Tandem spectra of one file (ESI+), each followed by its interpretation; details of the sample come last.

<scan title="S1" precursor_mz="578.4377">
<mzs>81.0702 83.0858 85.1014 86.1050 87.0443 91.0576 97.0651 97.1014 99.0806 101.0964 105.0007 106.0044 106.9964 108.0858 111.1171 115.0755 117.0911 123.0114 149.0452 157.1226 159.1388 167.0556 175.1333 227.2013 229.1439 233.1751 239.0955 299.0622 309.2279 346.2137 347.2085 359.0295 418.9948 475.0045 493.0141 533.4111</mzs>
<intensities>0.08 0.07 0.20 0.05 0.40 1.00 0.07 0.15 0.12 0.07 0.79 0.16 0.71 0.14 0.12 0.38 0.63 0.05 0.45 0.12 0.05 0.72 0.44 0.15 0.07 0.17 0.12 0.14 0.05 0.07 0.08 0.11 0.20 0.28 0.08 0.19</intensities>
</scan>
By mass alone: 157.1226 C9H17O2+, 149.0452 C5H9O5+, 117.0911 C6H13O2+, 115.0755 C6H11O2+, 111.1171 C8H15+, 101.0964 C6H13O+, 99.0806 C6H11O+, 97.1014 C7H13+, 97.0651 C6H9O+, 87.0443 C4H7O2+, 85.1014 C6H13+, 83.0858 C6H11+, 81.0702 C6H9+. It comes off at 11.4 min.

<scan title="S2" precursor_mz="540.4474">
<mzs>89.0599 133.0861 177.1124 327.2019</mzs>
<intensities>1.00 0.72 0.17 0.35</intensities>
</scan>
[M+NH4]+ of C28H58O8; a weak lead is CCCCCCCCCCCCCCOCCOCCOCCOCCOCCOCCOCCO or something close to it. Estimated probability 0.61. It comes off at 11.3 min.
Peaks: 327.2019: C14H31O8+
Possible structures for C28H58O8 [M+NH4]+ (probability): CCCCCCCCCCCCCCOCCOCCOCCOCCOCCOCCOCCO, p=0.61; something else, p=0.39

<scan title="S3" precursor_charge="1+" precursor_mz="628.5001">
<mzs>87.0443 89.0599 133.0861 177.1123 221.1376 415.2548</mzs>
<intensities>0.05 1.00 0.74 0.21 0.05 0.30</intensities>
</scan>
[M+NH4]+ of C32H66O10; a weak lead is CCCCCCCCCCCCCCOCCOCCOCCOCCOCCOCCOCCOCCOCCO or something close to it. Estimated probability 0.66. It comes off at 11.3 min.
Peaks: 87.0443: C4H7O2+; 89.0599: C4H9O2+; 133.0861: C6H13O3+; 177.1123: C8H17O4+; 415.2548: C18H39O10+
Possible structures for C32H66O10 [M+NH4]+ (probability): CCCCCCCCCCCCCCOCCOCCOCCOCCOCCOCCOCCOCCOCCO, p=0.66; something else, p=0.34

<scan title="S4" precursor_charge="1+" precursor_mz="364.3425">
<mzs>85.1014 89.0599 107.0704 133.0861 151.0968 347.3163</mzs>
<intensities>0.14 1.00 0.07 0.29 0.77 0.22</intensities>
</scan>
[M+NH4]+ of C20H42O4; a weak lead is 2-[2-(2-tetradecoxyethoxy)ethoxy]ethanol, CCCCCCCCCCCCCCOCCOCCOCCO or something close to it. Estimated probability 0.61. It comes off at 11.5 min.
Peaks: 85.1014: C6H13+; 107.0704: C4H11O3+; 151.0968: C6H15O4+; 347.3163: C20H43O4+ (loss of NH3)
Possible structures for C20H42O4 [M+NH4]+ (probability): 2-[2-(2-tetradecoxyethoxy)ethoxy]ethanol, CCCCCCCCCCCCCCOCCOCCOCCO, p=0.61; something else, p=0.39

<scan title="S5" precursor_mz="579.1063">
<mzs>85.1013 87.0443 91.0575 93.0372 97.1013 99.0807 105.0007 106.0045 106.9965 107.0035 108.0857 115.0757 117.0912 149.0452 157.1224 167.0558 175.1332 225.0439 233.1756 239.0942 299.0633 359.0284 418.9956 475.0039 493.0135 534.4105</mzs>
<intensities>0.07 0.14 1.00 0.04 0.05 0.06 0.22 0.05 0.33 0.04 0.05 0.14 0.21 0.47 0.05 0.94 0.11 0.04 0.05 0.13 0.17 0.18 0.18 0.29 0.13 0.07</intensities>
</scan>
Reads as siloxane background ion. A better scan would help confirm this. Estimated probability 0.93. It comes off at 11.4 min.

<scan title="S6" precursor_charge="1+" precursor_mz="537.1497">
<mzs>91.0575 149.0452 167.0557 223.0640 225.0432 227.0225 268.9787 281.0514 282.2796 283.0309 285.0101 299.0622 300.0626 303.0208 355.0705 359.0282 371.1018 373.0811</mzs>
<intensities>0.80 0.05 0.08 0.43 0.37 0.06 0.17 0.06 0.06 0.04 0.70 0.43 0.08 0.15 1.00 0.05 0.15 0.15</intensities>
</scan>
Reads as siloxane background ion. Estimated probability 0.95. It comes off at 11.3 min.

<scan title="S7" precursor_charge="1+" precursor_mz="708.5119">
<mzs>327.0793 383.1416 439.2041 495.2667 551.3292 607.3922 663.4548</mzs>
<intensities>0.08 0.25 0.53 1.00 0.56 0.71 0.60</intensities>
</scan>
Reads as siloxane background ion. A better scan would help confirm this. Estimated probability 0.93. It comes off at 11.6 min.

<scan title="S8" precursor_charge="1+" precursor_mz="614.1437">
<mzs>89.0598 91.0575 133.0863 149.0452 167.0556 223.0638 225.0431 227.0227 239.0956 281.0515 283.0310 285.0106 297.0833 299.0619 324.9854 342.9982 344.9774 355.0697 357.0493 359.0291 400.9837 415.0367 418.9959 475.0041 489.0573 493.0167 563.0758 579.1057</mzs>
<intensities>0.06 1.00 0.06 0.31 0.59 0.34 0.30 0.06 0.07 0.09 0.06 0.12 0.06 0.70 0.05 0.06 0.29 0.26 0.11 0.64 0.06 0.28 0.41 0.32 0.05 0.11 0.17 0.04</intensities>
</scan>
Reads as siloxane background ion. Estimated probability 0.95. It comes off at 11.6 min.

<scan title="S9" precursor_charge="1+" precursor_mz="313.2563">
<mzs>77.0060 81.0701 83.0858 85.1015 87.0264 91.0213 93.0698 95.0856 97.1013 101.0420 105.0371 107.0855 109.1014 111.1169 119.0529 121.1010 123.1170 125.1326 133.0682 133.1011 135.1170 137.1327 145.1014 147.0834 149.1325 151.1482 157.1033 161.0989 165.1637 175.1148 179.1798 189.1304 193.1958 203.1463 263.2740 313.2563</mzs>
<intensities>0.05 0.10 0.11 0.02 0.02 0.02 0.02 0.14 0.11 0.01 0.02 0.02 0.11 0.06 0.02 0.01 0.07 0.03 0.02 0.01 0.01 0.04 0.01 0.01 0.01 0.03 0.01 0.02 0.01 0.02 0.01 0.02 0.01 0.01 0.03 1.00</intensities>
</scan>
Best ion formula, uncertain: C19H37OS+. Estimated probability 0.85. It comes off at 11.3 min.
Peaks: 77.0060: C2H5OS+; 81.0701: C6H9+; 83.0858: C6H11+; 85.1015: C6H13+; 87.0264: C4H7S+; 91.0213: C3H7OS+; 93.0698: C7H9+; 95.0856: C7H11+; 97.1013: C7H13+; 101.0420: C5H9S+; 105.0371: C4H9OS+; 107.0855: C8H11+; 109.1014: C8H13+; 111.1169: C8H15+; 119.0529: C5H11OS+; 121.1010: C9H13+; 123.1170: C9H15+; 125.1326: C9H17+; 133.0682: C6H13OS+; 133.1011: C10H13+; 135.1170: C10H15+; 137.1327: C10H17+; 147.0834: C7H15OS+; 149.1325: C11H17+; 151.1482: C11H19+; 161.0989: C8H17OS+; 165.1637: C12H21+; 175.1148: C9H19OS+; 179.1798: C13H23+; 189.1304: C10H21OS+; 193.1958: C14H25+; 203.1463: C11H23OS+; 263.2740: C19H35+ (loss of H2OS); 313.2563: C19H37OS+ precursor

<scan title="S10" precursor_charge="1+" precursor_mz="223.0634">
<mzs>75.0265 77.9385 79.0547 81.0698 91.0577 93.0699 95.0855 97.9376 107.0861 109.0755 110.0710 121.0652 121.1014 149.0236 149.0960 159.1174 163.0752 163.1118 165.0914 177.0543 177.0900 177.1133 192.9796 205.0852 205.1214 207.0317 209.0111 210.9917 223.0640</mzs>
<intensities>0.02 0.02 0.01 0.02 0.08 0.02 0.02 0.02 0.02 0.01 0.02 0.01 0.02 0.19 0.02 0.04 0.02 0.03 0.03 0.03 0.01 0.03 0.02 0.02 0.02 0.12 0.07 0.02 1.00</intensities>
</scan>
By mass alone: 121.0652 C8H9O+, 110.0710 C5H8N3+, 107.0861 C8H11+, 95.0855 C7H11+, 93.0699 C7H9+, 81.0698 C6H9+, 79.0547 C6H7+. It comes off at 11.6 min.

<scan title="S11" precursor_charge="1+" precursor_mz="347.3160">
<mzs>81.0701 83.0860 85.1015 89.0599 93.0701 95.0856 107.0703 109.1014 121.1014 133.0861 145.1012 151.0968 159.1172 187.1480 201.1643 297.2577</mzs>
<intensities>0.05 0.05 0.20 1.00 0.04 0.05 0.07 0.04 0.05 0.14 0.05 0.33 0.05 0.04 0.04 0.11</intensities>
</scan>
[M+H]+ of C20H42O4; a weak lead is 2-[2-(2-tetradecoxyethoxy)ethoxy]ethanol, CCCCCCCCCCCCCCOCCOCCOCCO or something close to it. Class: Organooxygen compounds. Estimated probability 0.70. It comes off at 11.5 min.
Peaks: 81.0701: C6H9+; 83.0860: C6H11+; 85.1015: C6H13+; 93.0701: C7H9+; 95.0856: C7H11+; 107.0703: C4H11O3+; 109.1014: C8H13+; 121.1014: C9H13+; 151.0968: C6H15O4+
Possible structures for C20H42O4 [M+H]+ (probability): 2-[2-(2-tetradecoxyethoxy)ethoxy]ethanol, CCCCCCCCCCCCCCOCCOCCOCCO, p=0.70; something else, p=0.30

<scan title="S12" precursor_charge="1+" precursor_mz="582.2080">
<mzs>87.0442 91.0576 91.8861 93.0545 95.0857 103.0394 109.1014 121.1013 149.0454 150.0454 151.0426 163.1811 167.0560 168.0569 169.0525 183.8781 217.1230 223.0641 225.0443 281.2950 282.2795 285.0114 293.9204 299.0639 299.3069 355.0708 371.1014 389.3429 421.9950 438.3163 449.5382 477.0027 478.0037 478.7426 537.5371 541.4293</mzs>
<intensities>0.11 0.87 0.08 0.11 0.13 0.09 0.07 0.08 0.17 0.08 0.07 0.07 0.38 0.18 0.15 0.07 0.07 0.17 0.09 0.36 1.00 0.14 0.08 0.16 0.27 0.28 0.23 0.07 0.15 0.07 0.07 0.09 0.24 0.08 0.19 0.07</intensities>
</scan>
Reads as siloxane background ion. A better scan would help confirm this. Estimated probability 0.93. It comes off at 11.4 min.

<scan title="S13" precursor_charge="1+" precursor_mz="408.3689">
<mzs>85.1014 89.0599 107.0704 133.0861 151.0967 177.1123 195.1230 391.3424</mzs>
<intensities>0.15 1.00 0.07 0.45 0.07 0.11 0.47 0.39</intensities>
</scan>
[M+NH4]+ of C22H46O5; a weak lead is 2-[2-[2-(2-tetradecoxyethoxy)ethoxy]ethoxy]ethanol, CCCCCCCCCCCCCCOCCOCCOCCOCCO or something close to it. Class: Organooxygen compounds. Estimated probability 0.69. It comes off at 11.5 min.
Peaks: 85.1014: C6H13+; 107.0704: C4H11O3+; 151.0967: C6H15O4+; 195.1230: C8H19O5+; 391.3424: C22H47O5+ (loss of NH3)
Possible structures for C22H46O5 [M+NH4]+ (probability): 2-[2-[2-(2-tetradecoxyethoxy)ethoxy]ethoxy]ethanol, CCCCCCCCCCCCCCOCCOCCOCCOCCO, p=0.69; something else, p=0.31

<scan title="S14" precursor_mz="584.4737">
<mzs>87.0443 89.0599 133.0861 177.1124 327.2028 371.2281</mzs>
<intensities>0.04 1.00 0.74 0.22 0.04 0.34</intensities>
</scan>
[M+NH4]+ of C30H62O9; a weak lead is CCCCCCCCCCCCCCOCCOCCOCCOCCOCCOCCOCCOCCO or something close to it. Estimated probability 0.60. It comes off at 11.3 min.
Peaks: 87.0443: C4H7O2+; 89.0599: C4H9O2+; 133.0861: C6H13O3+; 177.1124: C8H17O4+; 327.2028: C14H31O8+; 371.2281: C16H35O9+
Possible structures for C30H62O9 [M+NH4]+ (probability): CCCCCCCCCCCCCCOCCOCCOCCOCCOCCOCCOCCOCCO, p=0.60; something else, p=0.40

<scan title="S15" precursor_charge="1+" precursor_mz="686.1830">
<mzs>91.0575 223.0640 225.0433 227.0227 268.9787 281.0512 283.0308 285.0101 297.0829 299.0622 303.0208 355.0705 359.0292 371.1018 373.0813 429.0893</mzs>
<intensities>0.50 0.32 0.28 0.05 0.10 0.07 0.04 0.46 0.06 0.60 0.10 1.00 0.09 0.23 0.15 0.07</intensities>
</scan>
Reads as siloxane background ion. Estimated probability 0.95. It comes off at 11.4 min.

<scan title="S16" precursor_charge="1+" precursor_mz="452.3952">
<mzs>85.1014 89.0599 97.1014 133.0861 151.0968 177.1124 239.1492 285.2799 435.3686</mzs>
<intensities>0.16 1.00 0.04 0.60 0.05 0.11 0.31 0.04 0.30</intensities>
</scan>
Likely CCCCCCCCCCCCCCOCCOCCOCCOCCOCCO or a close isomer (C24H50O6, [M+NH4]+). Class: Organooxygen compounds. Estimated probability 0.73. It comes off at 11.4 min.
Peaks: 85.1014: C6H13+; 97.1014: C7H13+; 151.0968: C6H15O4+; 239.1492: C10H23O6+; 435.3686: C24H51O6+ (loss of NH3)
Possible structures for C24H50O6 [M+NH4]+ (probability): CCCCCCCCCCCCCCOCCOCCOCCOCCOCCO, p=0.73; something else, p=0.27

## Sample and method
Source given for the study: environmental samples
Mass spectrometer: Q Exactive
Study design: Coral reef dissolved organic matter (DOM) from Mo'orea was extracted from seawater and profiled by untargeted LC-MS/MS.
Method: Q Exactive LC-MS/MS, PPL extract
Material: seawater DOM (PPL extract)
Setting: coral reef, Mo'orea
Study: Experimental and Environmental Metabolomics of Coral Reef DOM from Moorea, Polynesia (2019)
